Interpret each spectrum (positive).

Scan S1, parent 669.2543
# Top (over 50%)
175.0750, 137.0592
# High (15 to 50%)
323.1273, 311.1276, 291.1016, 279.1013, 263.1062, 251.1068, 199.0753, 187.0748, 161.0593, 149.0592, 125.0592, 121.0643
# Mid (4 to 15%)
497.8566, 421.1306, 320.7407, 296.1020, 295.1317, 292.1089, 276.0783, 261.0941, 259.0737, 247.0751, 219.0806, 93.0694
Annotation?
Best ion formula, uncertain: C35H41O13+. (p = 0.82). It comes off at 632 s.
Peak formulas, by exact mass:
  323.1273 C20H19O4+
  311.1276 C19H19O4+
  295.1317 C19H19O3+
  291.1016 C19H15O3+
  279.1013 C18H15O3+
  263.1062 C18H15O2+
  259.0737 C18H11O2+
  251.1068 C17H15O2+
  247.0751 C17H11O2+
  219.0806 C16H11O+
  199.0753 C13H11O2+
  187.0748 C12H11O2+
  175.0750 C11H11O2+
  161.0593 C10H9O2+
  149.0592 C9H9O2+
  137.0592 C8H9O2+
  125.0592 C7H9O2+
  121.0643 C8H9O+
  93.0694 C7H9+

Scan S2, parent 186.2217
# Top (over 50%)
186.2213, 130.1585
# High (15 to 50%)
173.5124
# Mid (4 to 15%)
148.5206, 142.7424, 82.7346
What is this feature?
Ion formula C12H28N+; adduct and structure open. Likely class: Organonitrogen compounds. A better scan would help confirm this. (p = 0.98). It comes off at 634 s.
Peak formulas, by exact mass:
  186.2213 C12H28N+ precursor
  130.1585 C8H20N+ (loss of C4H8)

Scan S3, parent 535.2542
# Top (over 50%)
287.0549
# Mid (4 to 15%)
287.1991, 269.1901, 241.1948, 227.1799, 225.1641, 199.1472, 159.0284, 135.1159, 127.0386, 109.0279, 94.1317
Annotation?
Best ion formula, uncertain: C28H39O10+. (p = 0.70). It comes off at 625 s.
Peak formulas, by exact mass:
  287.1991 C19H27O2+
  287.0549 C15H11O6+
  269.1901 C19H25O+
  241.1948 C18H25+
  199.1472 C15H19+
  159.0284 C6H7O5+
  135.1159 C10H15+
  127.0386 C6H7O3+
  109.0279 C6H5O2+

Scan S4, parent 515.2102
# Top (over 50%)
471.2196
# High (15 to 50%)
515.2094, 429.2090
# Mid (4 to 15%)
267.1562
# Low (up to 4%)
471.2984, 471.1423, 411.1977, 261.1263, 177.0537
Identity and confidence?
Ion C22H36NaO12+, likely [M+Na]+ of C22H36O12; structure open. (p = 0.89). It comes off at 628 s.
Peak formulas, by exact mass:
  515.2094 C22H36NaO12+ precursor
  471.2196 C21H36NaO10+ (loss of CO2)
  429.2090 C19H34NaO9+ (loss of C3H2O3)
  267.1562 C13H24NaO4+

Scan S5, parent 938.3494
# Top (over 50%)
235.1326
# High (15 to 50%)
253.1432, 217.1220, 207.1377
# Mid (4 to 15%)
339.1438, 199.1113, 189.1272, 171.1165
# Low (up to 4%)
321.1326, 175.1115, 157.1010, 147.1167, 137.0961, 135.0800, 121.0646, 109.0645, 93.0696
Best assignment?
Best ion formula, uncertain: C40H60NO24+. Another ion of the same compound would help confirm this. (p = 0.69). It comes off at 632 s.
Peak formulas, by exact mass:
  339.1438 C17H23O7+
  253.1432 C14H21O4+
  235.1326 C14H19O3+
  217.1220 C14H17O2+
  207.1377 C13H19O2+
  199.1113 C14H15O+
  189.1272 C13H17O+
  171.1165 C13H15+

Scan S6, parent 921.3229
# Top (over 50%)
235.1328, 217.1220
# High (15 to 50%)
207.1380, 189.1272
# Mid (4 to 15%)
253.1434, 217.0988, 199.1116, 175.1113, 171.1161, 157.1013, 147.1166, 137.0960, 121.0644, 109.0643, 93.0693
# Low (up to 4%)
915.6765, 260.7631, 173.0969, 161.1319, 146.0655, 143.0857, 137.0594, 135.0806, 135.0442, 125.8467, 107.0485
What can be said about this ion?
Best ion formula, uncertain: C40H57O24+. Another ion of the same compound would help confirm this. (p = 0.69). It comes off at 633 s.
Peak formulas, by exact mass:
  253.1434 C14H21O4+
  235.1328 C14H19O3+
  217.1220 C14H17O2+
  207.1380 C13H19O2+
  199.1116 C14H15O+
  189.1272 C13H17O+
  175.1113 C12H15O+
  171.1161 C13H15+
  157.1013 C12H13+
  147.1166 C11H15+
  137.0960 C9H13O+
  121.0644 C8H9O+
  109.0643 C7H9O+
  93.0693 C7H9+

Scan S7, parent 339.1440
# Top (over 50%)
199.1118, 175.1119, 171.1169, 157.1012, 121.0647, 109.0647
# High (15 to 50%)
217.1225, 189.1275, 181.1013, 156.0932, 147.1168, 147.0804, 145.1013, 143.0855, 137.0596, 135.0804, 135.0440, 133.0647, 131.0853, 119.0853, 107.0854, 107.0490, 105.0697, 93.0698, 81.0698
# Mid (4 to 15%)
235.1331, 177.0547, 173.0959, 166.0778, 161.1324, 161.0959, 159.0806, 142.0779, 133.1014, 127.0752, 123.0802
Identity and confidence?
Ion C17H23O7+, likely [M+H]+ of C17H22O7; structure open. (p = 0.85). It comes off at 632 s.
Peak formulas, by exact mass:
  235.1331 C14H19O3+
  217.1225 C14H17O2+
  199.1118 C14H15O+
  189.1275 C13H17O+
  181.1013 C14H13+
  177.0547 C10H9O3+
  175.1119 C12H15O+
  173.0959 C12H13O+
  171.1169 C13H15+
  166.0778 C13H10+•
  161.1324 C12H17+
  161.0959 C11H13O+
  159.0806 C11H11O+
  157.1012 C12H13+
  156.0932 C12H12+•
  147.1168 C11H15+
  147.0804 C10H11O+
  145.1013 C11H13+
  143.0855 C11H11+
  137.0596 C8H9O2+
  135.0804 C9H11O+
  135.0440 C8H7O2+
  133.1014 C10H13+
  133.0647 C9H9O+
  131.0853 C10H11+
  127.0752 C7H11O2+
  123.0802 C8H11O+
  121.0647 C8H9O+
  119.0853 C9H11+
  109.0647 C7H9O+
  107.0854 C8H11+
  107.0490 C7H7O+
  105.0697 C8H9+
  93.0698 C7H9+
  81.0698 C6H9+

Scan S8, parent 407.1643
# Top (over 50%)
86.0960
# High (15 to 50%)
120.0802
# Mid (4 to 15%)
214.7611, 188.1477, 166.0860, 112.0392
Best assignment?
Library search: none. Tentative formulas, best first: C20H27N2O5S+, score 0.17. By mass alone: 166.0860 C9H12NO2+, 120.0802 C8H10N+, 112.0392 C5H6NO2+, 86.0960 C5H12N+. It comes off at 621 s.

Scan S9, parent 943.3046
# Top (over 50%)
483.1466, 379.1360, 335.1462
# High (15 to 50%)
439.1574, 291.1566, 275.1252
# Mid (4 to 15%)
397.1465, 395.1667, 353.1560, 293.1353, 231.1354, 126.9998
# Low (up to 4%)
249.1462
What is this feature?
Best ion formula, uncertain: C40H56NaO24+. (p = 0.70). It comes off at 632 s.
Peak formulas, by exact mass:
  483.1466 C20H28NaO12+
  397.1465 C17H26NaO9+
  395.1667 C18H28NaO8+
  379.1360 C17H24NaO8+
  353.1560 C16H26NaO7+
  335.1462 C16H24NaO6+
  293.1353 C14H22NaO5+
  291.1566 C15H24NaO4+
  275.1252 C14H20NaO4+
  231.1354 C13H20NaO2+
  126.9998 C3H4NaO4+

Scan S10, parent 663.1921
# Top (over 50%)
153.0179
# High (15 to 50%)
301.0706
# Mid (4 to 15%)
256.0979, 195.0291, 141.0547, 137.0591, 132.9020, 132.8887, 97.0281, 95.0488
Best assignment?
Best ion formula, uncertain: C31H35O16+. (p = 0.78). It comes off at 629 s.
Peak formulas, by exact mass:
  301.0706 C16H13O6+
  195.0291 C9H7O5+
  153.0179 C7H5O4+
  141.0547 C7H9O3+
  137.0591 C8H9O2+
  97.0281 C5H5O2+
  95.0488 C6H7O+

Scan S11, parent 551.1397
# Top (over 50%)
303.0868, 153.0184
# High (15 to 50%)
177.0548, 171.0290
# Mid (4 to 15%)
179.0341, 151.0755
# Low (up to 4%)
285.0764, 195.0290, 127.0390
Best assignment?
Ion C25H27O14+, likely [M+H]+ of C25H26O14; structure open. Likely class: Flavonoids. (p = 0.99). It comes off at 619 s.
Ranked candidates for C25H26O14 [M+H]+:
  COc1ccc(C2CC(=O)c3c(O)cc(OC4OC(COC(=O)CC(=O)O)C(O)C(O)C4O)cc3O2)cc1O (in silico) 0.19
  something else 0.81
Peak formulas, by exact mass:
  179.0341 C9H7O4+
  177.0548 C10H9O3+
  171.0290 C7H7O5+
  153.0184 C7H5O4+
  151.0755 C9H11O2+

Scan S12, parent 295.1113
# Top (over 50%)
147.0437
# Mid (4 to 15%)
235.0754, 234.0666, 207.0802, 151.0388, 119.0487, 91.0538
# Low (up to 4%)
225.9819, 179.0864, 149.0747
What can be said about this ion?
Ion C14H19N2O3S+, likely [M+H]+ of C14H18N2O3S; structure open. (p = 0.78). It comes off at 619 s.
Ranked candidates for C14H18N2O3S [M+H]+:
  O=C(C=Cc1ccc(O)cc1)NCCC(=O)NCCS (in silico) 0.17
  something else 0.83
Peak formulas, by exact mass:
  151.0388 C8H7O3+
  147.0437 C9H7O2+
  119.0487 C8H7O+
  91.0538 C7H7+

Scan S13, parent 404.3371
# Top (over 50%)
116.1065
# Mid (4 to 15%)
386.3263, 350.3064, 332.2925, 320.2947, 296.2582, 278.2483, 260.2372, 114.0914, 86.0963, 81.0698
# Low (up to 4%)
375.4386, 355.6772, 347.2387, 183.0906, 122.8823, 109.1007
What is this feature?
Ion C22H46NO5+, likely [M+H]+ of C22H45NO5; structure open. (p = 0.79). It comes off at 624 s.
Peak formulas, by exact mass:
  386.3263 C22H44NO4+ (loss of H2O)
  320.2947 C21H38NO+ (loss of CH8O4)
  116.1065 C6H14NO+
  114.0914 C6H12NO+
  86.0963 C5H12N+
  81.0698 C6H9+

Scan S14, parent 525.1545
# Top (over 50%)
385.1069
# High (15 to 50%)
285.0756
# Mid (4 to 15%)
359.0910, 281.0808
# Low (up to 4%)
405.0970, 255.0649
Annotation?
Best ion formula, uncertain: C31H25O8+. (p = 0.65). It comes off at 617 s.
Peak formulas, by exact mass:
  385.1069 C24H17O5+
  359.0910 C22H15O5+
  285.0756 C16H13O5+
  281.0808 C17H13O4+

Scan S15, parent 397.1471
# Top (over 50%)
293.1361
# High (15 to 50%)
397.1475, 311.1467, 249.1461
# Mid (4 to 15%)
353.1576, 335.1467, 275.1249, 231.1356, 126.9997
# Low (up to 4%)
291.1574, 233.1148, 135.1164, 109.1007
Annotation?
Ion formula C17H26NaO9+; adduct and structure open. May be an in-source fragment. It comes off at 617 s.

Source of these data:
Organism or sample type: Sorghum bicolor
Acquired on: Orbitrap Fusion
Material: root
Strain: accession PI29
Method: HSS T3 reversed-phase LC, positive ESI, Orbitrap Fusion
Project: Sorghum Root Metabolomics
MassIVE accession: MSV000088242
